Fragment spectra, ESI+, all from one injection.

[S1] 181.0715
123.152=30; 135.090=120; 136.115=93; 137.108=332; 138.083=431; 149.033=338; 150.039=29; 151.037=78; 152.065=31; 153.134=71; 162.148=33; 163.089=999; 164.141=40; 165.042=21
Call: Composition C7H9N4O2+; not identified further. This scan alone may not settle the call. Some main peaks are unassigned, so the spectrum may be mixed. RT 8.8 min.

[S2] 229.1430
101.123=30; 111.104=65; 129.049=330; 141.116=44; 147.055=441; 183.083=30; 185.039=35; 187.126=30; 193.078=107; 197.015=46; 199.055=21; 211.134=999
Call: Mass differences fit H2O to 211.134. Ion formula probably C12H21O4+. This scan alone may not settle the call. RT 8.8 min.

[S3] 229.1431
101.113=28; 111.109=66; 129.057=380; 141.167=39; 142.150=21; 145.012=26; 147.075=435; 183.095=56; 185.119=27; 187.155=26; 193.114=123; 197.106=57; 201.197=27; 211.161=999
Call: Ion formula probably C12H21O4+. This scan alone may not settle the call. Some main peaks are unassigned, so the spectrum may be mixed. RT 9.0 min.

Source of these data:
Species: Homo sapiens
Mass spectrometer: LTQ Orbitrap Velos (Thermo Scientific)
This injection: material: maternal plasma
Title: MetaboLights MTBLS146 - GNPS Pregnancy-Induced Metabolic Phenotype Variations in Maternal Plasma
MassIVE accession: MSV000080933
